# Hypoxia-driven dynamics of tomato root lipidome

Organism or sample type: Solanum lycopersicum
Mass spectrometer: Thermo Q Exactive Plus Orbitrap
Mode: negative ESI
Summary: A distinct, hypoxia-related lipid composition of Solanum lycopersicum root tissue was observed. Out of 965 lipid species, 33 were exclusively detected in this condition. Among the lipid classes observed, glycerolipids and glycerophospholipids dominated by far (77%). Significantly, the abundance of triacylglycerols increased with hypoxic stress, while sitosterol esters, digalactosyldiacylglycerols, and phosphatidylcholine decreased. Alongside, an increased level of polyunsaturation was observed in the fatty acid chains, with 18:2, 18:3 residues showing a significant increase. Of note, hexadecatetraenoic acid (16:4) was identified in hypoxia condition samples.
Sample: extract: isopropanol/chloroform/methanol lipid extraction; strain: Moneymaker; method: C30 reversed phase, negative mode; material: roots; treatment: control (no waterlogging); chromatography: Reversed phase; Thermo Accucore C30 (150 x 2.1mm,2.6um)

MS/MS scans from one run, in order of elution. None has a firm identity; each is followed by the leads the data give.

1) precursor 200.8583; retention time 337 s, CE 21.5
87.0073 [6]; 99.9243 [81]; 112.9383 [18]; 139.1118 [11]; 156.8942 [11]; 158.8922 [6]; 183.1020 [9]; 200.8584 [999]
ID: Likely inorganic or metal-containing ion.

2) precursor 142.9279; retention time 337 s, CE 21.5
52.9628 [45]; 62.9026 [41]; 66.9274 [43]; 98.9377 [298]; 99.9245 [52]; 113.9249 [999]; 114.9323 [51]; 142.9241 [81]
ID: Likely inorganic or metal-containing ion. This scan alone may not settle the call.

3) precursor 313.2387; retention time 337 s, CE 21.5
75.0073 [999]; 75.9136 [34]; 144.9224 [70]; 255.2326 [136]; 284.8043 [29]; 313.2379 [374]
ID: Ion C18H33O4-, likely [M-H]- of C18H34O4; structure open.

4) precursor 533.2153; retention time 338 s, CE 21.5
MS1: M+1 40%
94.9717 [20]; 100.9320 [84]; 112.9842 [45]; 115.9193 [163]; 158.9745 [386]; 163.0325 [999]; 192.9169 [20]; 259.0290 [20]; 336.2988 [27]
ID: No confident formula. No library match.

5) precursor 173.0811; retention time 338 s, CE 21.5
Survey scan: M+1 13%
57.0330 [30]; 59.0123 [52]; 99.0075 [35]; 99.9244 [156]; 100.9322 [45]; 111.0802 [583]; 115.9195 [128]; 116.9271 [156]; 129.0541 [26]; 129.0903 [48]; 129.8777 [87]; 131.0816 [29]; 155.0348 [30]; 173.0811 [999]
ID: Likely inorganic or metal-containing ion. This scan alone may not settle the call.

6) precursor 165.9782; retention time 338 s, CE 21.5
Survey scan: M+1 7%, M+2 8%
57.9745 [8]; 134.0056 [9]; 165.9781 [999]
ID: Likely inorganic or metal-containing ion. This scan alone may not settle the call.

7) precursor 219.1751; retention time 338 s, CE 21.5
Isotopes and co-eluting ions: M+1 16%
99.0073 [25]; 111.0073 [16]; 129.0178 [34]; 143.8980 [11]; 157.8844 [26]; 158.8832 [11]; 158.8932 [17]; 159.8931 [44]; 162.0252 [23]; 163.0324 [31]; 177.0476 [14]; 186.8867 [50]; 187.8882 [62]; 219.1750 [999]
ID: Likely inorganic or metal-containing ion. This scan alone may not settle the call.

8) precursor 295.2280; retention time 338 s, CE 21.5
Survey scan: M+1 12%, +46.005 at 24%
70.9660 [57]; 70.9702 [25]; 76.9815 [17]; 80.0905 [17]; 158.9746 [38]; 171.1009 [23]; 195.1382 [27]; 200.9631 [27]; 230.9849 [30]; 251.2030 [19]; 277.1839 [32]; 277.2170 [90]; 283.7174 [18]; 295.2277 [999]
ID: Ion formula C18H31O3-; adduct and structure open.

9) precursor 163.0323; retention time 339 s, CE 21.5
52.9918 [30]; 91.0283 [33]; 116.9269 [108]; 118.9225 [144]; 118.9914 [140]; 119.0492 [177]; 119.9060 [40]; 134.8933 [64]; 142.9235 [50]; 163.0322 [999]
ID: Likely inorganic or metal-containing ion. The spectrum may be mixed.

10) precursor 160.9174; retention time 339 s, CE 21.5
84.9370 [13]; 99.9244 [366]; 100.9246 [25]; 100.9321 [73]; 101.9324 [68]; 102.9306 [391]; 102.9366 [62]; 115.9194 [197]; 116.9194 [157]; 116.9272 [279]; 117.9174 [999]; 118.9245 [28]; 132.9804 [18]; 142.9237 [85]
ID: Likely inorganic or metal-containing ion. The spectrum may be mixed.

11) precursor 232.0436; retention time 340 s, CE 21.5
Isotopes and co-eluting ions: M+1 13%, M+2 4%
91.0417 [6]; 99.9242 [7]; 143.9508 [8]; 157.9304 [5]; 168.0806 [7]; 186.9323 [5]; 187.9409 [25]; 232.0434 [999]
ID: Likely inorganic or metal-containing ion.

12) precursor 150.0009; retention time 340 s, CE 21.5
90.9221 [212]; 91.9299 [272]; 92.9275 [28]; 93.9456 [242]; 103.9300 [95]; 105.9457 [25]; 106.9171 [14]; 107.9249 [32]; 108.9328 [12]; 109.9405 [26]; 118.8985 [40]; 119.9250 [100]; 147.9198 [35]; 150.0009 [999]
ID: Likely inorganic or metal-containing ion. The spectrum may be mixed.

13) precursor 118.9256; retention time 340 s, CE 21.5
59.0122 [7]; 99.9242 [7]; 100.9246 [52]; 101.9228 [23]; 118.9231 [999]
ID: Likely inorganic or metal-containing ion.

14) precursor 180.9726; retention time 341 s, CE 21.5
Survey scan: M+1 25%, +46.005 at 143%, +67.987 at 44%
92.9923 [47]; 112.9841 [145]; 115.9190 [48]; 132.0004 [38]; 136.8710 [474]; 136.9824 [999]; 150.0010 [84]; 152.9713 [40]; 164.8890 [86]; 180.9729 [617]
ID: Likely inorganic or metal-containing ion.

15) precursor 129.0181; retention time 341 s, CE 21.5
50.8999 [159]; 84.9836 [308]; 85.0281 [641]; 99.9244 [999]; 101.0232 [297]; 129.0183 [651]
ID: Likely inorganic or metal-containing ion. The spectrum may be mixed.

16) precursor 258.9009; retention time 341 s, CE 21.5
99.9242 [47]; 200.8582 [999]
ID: Likely inorganic or metal-containing ion. This scan alone may not settle the call.

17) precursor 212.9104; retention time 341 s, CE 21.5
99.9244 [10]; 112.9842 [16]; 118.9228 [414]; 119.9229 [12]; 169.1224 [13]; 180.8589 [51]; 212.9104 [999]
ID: Likely inorganic or metal-containing ion.

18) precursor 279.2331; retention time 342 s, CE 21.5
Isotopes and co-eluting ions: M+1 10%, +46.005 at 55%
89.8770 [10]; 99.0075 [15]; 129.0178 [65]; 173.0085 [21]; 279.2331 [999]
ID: Ion formula probably C18H31O2-.

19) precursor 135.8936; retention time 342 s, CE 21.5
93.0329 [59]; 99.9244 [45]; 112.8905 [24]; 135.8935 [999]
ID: Likely inorganic or metal-containing ion. This scan alone may not settle the call.

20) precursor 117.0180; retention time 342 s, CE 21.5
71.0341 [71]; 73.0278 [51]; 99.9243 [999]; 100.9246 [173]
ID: Likely inorganic or metal-containing ion. The spectrum may be mixed.

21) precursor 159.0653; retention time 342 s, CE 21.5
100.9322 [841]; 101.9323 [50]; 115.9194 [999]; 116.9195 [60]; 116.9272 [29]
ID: Likely inorganic or metal-containing ion. The spectrum may be mixed.

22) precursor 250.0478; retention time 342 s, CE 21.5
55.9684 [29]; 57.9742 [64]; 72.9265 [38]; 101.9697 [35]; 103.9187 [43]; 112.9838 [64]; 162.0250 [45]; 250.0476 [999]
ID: Likely inorganic or metal-containing ion.

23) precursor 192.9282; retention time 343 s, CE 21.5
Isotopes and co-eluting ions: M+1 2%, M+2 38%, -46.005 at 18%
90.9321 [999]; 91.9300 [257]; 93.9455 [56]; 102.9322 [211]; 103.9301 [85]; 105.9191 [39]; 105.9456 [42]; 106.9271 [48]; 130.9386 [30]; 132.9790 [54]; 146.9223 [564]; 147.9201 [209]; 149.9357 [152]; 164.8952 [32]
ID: Likely inorganic or metal-containing ion.

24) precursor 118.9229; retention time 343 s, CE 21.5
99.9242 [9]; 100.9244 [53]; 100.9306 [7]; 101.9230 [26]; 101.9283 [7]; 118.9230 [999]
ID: Likely inorganic or metal-containing ion.

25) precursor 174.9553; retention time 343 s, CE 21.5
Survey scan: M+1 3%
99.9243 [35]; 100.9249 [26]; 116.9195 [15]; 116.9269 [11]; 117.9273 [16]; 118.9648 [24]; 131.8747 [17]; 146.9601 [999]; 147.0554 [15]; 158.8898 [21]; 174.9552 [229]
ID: Likely inorganic or metal-containing ion.

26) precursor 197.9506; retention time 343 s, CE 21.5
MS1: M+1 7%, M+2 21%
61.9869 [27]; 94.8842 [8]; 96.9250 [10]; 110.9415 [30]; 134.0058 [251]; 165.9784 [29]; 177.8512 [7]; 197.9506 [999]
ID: Likely inorganic or metal-containing ion.

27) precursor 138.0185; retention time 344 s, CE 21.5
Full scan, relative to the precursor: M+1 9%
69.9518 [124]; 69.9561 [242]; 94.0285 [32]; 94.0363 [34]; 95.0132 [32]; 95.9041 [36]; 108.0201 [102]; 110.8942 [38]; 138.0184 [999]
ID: Likely inorganic or metal-containing ion.

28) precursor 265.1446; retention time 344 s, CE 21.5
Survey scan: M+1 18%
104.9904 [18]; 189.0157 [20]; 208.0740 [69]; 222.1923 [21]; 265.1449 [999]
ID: Ion formula probably C15H21O4-.
Peak assignments: m/z 208.0740 C11H12O4-•; m/z 265.1449 C15H21O4- precursor

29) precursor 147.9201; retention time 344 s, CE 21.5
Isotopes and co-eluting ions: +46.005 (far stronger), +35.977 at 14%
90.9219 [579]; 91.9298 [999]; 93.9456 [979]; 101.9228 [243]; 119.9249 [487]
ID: Likely inorganic or metal-containing ion.
